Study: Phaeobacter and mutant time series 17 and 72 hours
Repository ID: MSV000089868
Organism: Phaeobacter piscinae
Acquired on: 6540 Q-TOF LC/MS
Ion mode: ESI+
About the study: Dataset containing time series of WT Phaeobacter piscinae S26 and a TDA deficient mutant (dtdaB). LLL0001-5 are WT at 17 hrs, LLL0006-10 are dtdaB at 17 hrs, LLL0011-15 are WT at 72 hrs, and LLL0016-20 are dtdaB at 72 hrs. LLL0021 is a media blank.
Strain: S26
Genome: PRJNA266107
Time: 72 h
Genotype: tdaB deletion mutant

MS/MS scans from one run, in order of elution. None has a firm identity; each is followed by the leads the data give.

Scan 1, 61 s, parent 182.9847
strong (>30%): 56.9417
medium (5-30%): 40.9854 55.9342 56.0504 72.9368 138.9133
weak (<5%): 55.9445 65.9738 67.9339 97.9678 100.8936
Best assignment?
Likely inorganic or metal-containing ion.

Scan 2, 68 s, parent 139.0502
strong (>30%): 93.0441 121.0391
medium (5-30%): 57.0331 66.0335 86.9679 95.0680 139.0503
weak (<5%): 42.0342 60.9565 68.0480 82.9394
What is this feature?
[M+H]+ of C6H6N2O2, probably Urocanic acid, O=C(O)C=Cc1cnc[nH]1.
Structure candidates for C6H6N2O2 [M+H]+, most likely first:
- Urocanic acid, O=C(O)C=Cc1cnc[nH]1: 76%
- something else: 24%
Fragment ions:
- 57.0331 C3H5O+ (loss of C3H2N2O)
- 66.0335 C4H4N+ (loss of C2H3NO2)
- 93.0441 C5H5N2+ (loss of CH2O2)
- 121.0391 C6H5N2O+ (loss of H2O)
- 139.0503 precursor

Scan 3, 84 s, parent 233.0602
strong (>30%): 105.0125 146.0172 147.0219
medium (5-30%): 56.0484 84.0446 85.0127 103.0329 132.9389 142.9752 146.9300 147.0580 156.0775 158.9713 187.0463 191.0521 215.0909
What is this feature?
Small ions: 84.0446 C4H6NO+. Often a marker: 84.0446 (glutamate or glutamine fragment); isomers are possible.

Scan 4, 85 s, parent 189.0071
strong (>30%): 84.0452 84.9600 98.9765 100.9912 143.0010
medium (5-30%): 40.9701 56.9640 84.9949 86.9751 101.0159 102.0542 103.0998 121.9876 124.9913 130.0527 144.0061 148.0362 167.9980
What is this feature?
Reads as calcium adduct ion (CaC5H9O5+).

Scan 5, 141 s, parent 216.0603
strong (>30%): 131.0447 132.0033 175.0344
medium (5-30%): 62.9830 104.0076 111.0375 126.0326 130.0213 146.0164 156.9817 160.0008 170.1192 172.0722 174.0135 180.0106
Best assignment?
Precursor loses C3H6 to 174.0135. Formula candidates: C7H10N3O5+ 0.44.

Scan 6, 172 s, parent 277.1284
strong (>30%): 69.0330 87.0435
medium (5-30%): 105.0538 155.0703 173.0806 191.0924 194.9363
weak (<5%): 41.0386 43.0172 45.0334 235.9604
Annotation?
[M+H]+ of C12H20O7, probably 3R-[3R-(3R-Hydroxybutyryloxy)-butyryloxy)buteric acid, CC(O)CC(=O)OC(C)CC(=O)OC(C)CC(=O)O. Class: Carboxylic acids and derivatives.
Structure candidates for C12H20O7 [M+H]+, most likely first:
- 3R-[3R-(3R-Hydroxybutyryloxy)-butyryloxy)buteric acid, CC(O)CC(=O)OC(C)CC(=O)OC(C)CC(=O)O: 75%
- something else: 25%
Fragment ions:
- 41.0386 C3H5+
- 43.0172 C2H3O+
- 45.0334 C2H5O+
- 69.0330 C4H5O+
- 87.0435 C4H7O2+
- 105.0538 C4H9O3+
- 155.0703 C8H11O3+
- 173.0806 C8H13O4+
- 191.0924 C8H15O5+ (loss of C4H6O2)

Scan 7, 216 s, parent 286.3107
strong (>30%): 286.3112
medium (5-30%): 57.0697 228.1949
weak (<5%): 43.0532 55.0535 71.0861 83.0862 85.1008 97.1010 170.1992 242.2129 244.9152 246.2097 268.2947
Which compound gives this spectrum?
The ion is C18H40NO+. This scan alone may not settle the call.
Fragment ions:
- 43.0532 C3H7+
- 55.0535 C4H7+
- 57.0697 C4H9+
- 71.0861 C5H11+
- 83.0862 C6H11+
- 85.1008 C6H13+
- 97.1010 C7H13+
- 286.3112 precursor

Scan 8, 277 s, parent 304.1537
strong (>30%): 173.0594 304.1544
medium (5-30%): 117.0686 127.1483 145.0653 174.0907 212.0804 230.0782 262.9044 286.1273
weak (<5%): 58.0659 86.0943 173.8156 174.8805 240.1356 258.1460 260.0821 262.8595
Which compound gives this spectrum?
Likely formula C17H21NO4 ([M+H]+, ion C17H22NO4+).
Fragment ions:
- 58.0659 C3H8N+
- 117.0686 C9H9+
- 145.0653 C10H9O+
- 173.0594 C11H9O2+
- 174.0907 C11H12NO+
- 304.1544 precursor

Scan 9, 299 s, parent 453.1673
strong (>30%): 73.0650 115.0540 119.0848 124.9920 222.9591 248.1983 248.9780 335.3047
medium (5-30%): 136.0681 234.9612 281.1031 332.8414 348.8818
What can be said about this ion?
Small ions: 119.0848 C9H11+, 115.0540 C9H7+.

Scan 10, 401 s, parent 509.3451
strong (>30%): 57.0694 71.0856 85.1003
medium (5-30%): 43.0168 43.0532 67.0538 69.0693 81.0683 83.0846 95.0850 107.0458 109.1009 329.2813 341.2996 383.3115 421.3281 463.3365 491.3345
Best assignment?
Precursor loses H2O to 491.3345. Small ions: 109.1009 C8H13+, 95.0850 C7H11+, 85.1003 C6H13+, 83.0846 C6H11+, 71.0856 C5H11+, 69.0693 C5H9+, 67.0538 C5H7+, 57.0694 C4H9+, 43.0532 C3H7+, 43.0168 C2H3O+. Formula candidates: C27H50NaO7+ 0.36; C28H46N4NaO3+ 0.09.

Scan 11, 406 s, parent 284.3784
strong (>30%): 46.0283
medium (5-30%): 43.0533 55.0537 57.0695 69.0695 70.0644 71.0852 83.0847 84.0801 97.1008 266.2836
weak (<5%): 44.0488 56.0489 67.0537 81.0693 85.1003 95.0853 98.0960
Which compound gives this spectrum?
Small ions: 84.0801 C5H10N+, 83.0847 C6H11+, 71.0852 C5H11+, 70.0644 C4H8N+, 69.0695 C5H9+, 57.0695 C4H9+, 55.0537 C4H7+, 43.0533 C3H7+. Often a marker: 84.0801 (lysine or pipecolate immonium), 70.0644 (proline immonium); isomers are possible.
